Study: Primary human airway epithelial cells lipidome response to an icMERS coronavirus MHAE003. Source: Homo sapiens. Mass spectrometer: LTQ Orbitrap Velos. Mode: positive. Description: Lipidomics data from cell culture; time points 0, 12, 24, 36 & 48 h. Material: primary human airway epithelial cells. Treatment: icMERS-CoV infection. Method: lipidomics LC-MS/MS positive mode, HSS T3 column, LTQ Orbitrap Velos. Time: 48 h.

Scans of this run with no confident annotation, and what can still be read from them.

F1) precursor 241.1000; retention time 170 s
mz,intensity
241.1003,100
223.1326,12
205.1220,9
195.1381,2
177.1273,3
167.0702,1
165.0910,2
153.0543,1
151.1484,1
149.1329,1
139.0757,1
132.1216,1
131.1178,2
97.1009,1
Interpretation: Fragments with one fitting formula: 149.1329 C11H17+, 97.1009 C7H13+. No confident formula. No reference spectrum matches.

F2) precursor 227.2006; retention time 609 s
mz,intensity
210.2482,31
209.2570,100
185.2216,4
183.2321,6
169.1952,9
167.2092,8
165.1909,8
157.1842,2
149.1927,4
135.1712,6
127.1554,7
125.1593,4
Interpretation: Composition C14H27O2+; not identified further. A better scan would help confirm this. Some main peaks are unassigned, so the spectrum may be mixed.

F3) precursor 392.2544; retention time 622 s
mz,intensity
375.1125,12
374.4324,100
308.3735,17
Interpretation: Composition C21H34N3O4+; not identified further. A better scan would help confirm this. Some main peaks are unassigned, so the spectrum may be mixed.

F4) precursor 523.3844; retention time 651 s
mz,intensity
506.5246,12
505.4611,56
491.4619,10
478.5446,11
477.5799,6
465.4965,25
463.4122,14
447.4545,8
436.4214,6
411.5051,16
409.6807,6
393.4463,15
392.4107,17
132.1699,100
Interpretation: Tentative composition C26H56N2O6P+. Some main peaks are unassigned, so the spectrum may be mixed.

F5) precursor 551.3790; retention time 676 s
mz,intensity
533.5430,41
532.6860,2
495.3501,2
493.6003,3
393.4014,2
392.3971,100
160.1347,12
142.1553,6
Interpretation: Tentative composition C29H51N4O6+. This ion alone may not settle the call.

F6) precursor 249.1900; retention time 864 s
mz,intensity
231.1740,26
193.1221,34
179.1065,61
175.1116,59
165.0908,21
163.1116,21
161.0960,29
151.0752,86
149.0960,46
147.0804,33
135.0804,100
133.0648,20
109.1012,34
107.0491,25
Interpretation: No confident formula. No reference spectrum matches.

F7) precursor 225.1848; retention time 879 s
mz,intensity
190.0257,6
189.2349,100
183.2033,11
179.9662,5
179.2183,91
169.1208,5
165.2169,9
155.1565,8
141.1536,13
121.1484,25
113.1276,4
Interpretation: Composition C14H25O2+; not identified further. A better scan would help confirm this. Some main peaks are unassigned, so the spectrum may be mixed.

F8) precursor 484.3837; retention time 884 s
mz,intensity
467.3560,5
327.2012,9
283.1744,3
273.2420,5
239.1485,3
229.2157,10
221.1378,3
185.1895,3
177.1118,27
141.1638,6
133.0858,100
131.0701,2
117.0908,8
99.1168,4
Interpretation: [M+NH4]+ of C24H50O8; a weak lead is CCCCCCCCCCOCCOCCOCCOCCOCCOCCOCCO or something close to it. Class: Organooxygen compounds. Confidence 0.56.
Peak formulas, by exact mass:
- 467.3560 = C24H51O8+ (loss of NH3)
- 327.2012 = C14H31O8+
- 229.2157 = C14H29O2+
- 177.1118 = C8H17O4+
- 141.1638 = C10H21+
- 133.0858 = C6H13O3+
- 117.0908 = C6H13O2+
Possible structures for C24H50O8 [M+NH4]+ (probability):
- 0.56 CCCCCCCCCCOCCOCCOCCOCCOCCOCCOCCO
- 0.04 CC(C)CCCCCCCOCCOCCOCCOCCOCCOCCOCCO
- 0.40 something else

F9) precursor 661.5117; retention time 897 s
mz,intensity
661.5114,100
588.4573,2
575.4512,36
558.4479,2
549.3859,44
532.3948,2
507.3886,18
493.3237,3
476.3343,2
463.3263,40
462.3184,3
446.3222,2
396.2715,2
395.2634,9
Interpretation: Reads as inorganic or metal-containing ion. A better scan would help confirm this. Confidence 0.75.

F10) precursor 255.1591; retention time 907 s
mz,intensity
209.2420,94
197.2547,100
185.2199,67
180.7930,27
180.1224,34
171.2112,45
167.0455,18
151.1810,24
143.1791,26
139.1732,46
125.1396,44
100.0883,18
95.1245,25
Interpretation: No confident formula. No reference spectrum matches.

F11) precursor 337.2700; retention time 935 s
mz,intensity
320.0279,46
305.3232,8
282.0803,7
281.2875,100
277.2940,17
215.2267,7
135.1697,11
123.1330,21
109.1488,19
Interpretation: Composition C21H37O3+; not identified further. A better scan would help confirm this. Some main peaks are unassigned, so the spectrum may be mixed.

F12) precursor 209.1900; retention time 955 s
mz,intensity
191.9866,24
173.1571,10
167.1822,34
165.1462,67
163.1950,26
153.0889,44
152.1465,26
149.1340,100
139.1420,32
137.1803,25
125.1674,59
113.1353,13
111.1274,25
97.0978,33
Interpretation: Composition C14H25O+; not identified further. A better scan would help confirm this. Some main peaks are unassigned, so the spectrum may be mixed.

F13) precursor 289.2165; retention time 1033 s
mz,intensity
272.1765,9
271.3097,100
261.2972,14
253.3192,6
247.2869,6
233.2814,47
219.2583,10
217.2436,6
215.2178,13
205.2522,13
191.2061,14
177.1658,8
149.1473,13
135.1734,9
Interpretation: Composition C19H29O2+; not identified further. A better scan would help confirm this. Some main peaks are unassigned, so the spectrum may be mixed.

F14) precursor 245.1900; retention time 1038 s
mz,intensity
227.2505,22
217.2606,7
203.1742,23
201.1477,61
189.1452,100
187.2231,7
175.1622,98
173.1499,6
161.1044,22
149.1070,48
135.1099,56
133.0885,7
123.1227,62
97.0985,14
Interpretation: Composition C17H25O+; not identified further. A better scan would help confirm this. Some main peaks are unassigned, so the spectrum may be mixed.

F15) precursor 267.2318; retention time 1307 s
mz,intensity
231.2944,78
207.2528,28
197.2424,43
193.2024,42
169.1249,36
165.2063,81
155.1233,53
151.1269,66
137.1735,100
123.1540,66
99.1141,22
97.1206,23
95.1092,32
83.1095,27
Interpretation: Composition C17H31O2+; not identified further. A better scan would help confirm this. Some main peaks are unassigned, so the spectrum may be mixed.

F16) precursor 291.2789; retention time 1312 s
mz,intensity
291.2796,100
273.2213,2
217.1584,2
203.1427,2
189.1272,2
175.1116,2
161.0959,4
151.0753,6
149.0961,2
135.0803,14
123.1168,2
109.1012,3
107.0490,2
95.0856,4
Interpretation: Fragments with one fitting formula: 123.1168 C9H15+, 109.1012 C8H13+, 95.0856 C7H11+. No confident formula. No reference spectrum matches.

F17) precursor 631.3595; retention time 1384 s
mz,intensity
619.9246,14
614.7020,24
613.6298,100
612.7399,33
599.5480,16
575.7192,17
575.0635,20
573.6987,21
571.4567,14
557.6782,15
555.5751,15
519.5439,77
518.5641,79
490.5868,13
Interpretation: Tentative composition C37H52NaO7+. This ion alone may not settle the call.

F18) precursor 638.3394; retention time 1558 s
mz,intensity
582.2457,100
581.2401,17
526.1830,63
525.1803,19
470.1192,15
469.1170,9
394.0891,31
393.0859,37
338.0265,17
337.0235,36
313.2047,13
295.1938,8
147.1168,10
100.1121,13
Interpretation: Fragments with one fitting formula: 147.1168 C11H15+, 100.1121 C6H14N+. No confident formula. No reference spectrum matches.

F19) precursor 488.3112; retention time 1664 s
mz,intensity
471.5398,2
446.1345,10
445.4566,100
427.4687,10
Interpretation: Tentative composition C23H48NNaO6P+. This ion alone may not settle the call. Some main peaks are unassigned, so the spectrum may be mixed.

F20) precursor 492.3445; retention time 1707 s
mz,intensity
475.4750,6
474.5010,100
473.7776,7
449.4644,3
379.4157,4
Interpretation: Composition C25H51NO6P+; not identified further. A better scan would help confirm this. Some main peaks are unassigned, so the spectrum may be mixed.

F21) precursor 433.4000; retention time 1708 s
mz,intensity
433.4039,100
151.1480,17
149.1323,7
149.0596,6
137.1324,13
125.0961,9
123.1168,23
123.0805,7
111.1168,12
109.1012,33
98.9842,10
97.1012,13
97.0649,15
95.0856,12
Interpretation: Tentative formulas, best first: C29H53O2+ (95% of fragment height); C24H53N2O4+ (92% of fragment height). Assuming C29H53O2+: assigned ions: 151.1480 C11H19+, 149.1323 C11H17+, 137.1324 C10H17+, 125.0961 C8H13O+, 123.1168 C9H15+, 123.0805 C8H11O+, 111.1168 C8H15+, 109.1012 C8H13+, 97.1012 C7H13+, 97.0649 C6H9O+, 95.0856 C7H11+. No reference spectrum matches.

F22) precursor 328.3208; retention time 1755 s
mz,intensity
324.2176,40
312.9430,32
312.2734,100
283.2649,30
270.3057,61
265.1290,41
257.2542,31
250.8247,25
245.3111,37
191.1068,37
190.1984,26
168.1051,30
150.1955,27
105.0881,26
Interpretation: Composition C20H42NO2+; not identified further. Some main peaks are unassigned, so the spectrum may be mixed.

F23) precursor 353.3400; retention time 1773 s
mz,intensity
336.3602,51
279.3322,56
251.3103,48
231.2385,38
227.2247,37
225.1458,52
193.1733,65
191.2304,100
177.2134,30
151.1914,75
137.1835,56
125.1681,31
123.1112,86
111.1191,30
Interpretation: Composition C23H45O2+; not identified further. A better scan would help confirm this. Some main peaks are unassigned, so the spectrum may be mixed.

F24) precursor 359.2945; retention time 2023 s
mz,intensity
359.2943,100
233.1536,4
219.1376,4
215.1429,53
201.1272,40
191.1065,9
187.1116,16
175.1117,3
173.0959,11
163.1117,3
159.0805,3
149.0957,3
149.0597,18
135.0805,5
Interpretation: Tentative composition C24H39O2+. This spectrum alone may not be enough to confirm it. Confidence 0.55.
Peak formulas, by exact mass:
- 359.2943 = C24H39O2+ precursor
- 233.1536 = C15H21O2+
- 219.1376 = C14H19O2+
- 215.1429 = C15H19O+
- 201.1272 = C14H17O+
- 191.1065 = C12H15O2+
- 187.1116 = C13H15O+
- 175.1117 = C12H15O+
- 173.0959 = C12H13O+
- 163.1117 = C11H15O+
- 159.0805 = C11H11O+
- 149.0957 = C10H13O+
- 149.0597 = C9H9O2+
- 135.0805 = C9H11O+

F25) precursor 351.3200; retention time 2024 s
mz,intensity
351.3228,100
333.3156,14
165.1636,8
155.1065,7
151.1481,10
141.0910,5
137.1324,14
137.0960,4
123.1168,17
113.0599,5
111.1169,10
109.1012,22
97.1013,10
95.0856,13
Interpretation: Fragments with one fitting formula: 151.1481 C11H19+, 137.1324 C10H17+, 123.1168 C9H15+, 111.1169 C8H15+, 109.1012 C8H13+, 97.1013 C7H13+, 95.0856 C7H11+. No confident formula. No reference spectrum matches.

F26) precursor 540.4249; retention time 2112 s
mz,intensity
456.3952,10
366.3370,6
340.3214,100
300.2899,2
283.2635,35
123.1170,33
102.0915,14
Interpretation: Likely formula C31H57NO6 ([M+H]+, ion C31H58NO6+). Class: Fatty Acyls. Confidence 0.79.
Peak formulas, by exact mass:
- 366.3370 = C23H44NO2+
- 340.3214 = C21H42NO2+
- 283.2635 = C18H35O2+
- 123.1170 = C9H15+
- 102.0915 = C5H12NO+
Possible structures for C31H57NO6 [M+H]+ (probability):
- 0.23 CCCCCCCCCCCCCCCC(=O)OCCN1C(C)(C)CC(OC(=O)CCC(=O)O)CC1(C)C (in silico)
- 0.77 something else

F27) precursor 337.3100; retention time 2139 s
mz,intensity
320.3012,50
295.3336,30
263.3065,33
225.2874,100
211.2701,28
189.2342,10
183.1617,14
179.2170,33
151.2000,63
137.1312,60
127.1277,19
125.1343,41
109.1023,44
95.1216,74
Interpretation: Composition C22H41O2+; not identified further. A better scan would help confirm this. Some main peaks are unassigned, so the spectrum may be mixed.

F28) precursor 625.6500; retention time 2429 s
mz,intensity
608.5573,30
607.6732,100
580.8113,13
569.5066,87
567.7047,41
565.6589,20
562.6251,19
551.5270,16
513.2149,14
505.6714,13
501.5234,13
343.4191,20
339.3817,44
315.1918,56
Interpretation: Tentative composition C40H83N2O2+. What was isolated is the M+2 isotope of that ion.

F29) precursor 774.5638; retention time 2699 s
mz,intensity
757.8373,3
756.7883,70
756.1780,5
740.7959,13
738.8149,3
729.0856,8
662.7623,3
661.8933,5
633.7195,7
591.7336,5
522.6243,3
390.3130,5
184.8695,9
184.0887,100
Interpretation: Likely the lipid PS 36:0 (C42H82NO10P, [M+H-H2O]+). Confidence 0.89.
